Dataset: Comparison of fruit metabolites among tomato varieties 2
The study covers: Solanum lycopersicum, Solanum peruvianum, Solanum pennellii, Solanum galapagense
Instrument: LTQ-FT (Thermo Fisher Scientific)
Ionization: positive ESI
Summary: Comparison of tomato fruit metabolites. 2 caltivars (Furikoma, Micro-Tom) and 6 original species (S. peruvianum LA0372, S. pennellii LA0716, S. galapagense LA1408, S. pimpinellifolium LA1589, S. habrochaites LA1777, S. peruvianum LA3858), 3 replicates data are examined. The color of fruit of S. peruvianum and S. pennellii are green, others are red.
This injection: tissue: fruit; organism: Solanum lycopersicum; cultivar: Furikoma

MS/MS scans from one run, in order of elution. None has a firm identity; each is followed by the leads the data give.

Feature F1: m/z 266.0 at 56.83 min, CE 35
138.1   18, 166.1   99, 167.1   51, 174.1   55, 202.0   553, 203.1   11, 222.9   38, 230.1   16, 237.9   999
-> Reads as inorganic or metal-containing ion. This scan alone may not settle the call.

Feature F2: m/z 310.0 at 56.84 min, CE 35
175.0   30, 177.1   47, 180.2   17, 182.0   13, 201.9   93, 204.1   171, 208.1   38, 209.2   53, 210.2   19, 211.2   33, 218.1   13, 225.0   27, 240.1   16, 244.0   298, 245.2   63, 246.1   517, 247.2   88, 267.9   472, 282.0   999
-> Reads as inorganic or metal-containing ion. This scan alone may not settle the call.

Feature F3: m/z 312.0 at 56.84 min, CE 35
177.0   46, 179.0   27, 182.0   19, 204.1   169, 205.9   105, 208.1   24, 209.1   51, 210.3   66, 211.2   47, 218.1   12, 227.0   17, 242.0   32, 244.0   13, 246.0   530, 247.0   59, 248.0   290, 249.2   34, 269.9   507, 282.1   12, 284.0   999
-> Reads as metal adduct ion. This scan alone may not settle the call.

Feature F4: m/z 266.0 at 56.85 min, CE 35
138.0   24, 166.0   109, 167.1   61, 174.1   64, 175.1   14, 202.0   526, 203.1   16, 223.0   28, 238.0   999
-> Reads as inorganic or metal-containing ion. This scan alone may not settle the call.

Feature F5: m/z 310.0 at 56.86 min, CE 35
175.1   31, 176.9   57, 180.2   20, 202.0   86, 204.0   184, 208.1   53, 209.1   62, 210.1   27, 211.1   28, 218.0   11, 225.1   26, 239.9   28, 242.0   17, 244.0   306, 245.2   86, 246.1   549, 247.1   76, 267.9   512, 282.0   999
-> Reads as inorganic or metal-containing ion. This scan alone may not settle the call.

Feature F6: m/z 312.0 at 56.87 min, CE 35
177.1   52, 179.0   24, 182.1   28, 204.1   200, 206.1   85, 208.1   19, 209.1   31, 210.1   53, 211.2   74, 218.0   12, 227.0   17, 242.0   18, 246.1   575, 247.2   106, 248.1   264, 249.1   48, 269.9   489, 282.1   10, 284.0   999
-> Reads as inorganic or metal-containing ion. This scan alone may not settle the call.

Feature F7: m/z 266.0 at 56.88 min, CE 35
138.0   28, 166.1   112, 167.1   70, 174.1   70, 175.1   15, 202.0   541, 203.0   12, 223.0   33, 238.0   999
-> Reads as inorganic or metal-containing ion. This scan alone may not settle the call.

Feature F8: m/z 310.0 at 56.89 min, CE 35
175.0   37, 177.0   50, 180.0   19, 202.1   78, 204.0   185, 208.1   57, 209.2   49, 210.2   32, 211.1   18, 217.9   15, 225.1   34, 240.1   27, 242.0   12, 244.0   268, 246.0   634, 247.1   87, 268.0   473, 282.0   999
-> Reads as inorganic or metal-containing ion. This scan alone may not settle the call.

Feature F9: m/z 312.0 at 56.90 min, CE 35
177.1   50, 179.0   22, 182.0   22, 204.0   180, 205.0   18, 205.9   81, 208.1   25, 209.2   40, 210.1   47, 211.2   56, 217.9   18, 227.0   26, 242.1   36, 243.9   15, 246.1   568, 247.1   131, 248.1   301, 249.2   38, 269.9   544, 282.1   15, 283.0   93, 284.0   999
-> Reads as inorganic or metal-containing ion. This scan alone may not settle the call.

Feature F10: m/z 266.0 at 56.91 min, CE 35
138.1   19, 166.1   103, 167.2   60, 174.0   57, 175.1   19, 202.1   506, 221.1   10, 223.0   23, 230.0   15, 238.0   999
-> Reads as inorganic or metal-containing ion. This scan alone may not settle the call.

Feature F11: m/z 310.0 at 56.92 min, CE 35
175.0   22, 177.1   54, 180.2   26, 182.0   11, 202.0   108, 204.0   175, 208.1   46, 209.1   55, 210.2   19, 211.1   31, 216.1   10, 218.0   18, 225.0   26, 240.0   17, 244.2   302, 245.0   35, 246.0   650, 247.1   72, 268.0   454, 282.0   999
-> Reads as inorganic or metal-containing ion. This scan alone may not settle the call.

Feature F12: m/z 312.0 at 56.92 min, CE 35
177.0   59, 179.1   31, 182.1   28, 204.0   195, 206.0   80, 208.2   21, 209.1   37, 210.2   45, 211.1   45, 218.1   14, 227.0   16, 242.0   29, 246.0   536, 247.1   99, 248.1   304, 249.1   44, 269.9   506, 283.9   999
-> Reads as metal adduct ion. This scan alone may not settle the call.

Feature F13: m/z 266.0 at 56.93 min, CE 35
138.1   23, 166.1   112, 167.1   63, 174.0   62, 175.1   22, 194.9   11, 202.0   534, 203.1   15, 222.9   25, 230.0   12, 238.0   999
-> Reads as inorganic or metal-containing ion. This scan alone may not settle the call.

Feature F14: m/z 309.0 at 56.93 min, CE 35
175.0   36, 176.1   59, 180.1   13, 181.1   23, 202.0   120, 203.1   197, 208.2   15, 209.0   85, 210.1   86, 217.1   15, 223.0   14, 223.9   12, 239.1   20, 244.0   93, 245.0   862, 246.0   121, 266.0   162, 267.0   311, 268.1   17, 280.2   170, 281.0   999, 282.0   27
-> Reads as siloxane background ion. This scan alone may not settle the call.

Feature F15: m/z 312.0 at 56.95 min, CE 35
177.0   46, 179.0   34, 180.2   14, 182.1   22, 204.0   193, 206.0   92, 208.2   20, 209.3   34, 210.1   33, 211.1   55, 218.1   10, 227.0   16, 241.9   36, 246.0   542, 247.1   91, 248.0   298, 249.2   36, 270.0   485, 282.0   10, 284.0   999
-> Reads as metal adduct ion. This scan alone may not settle the call.
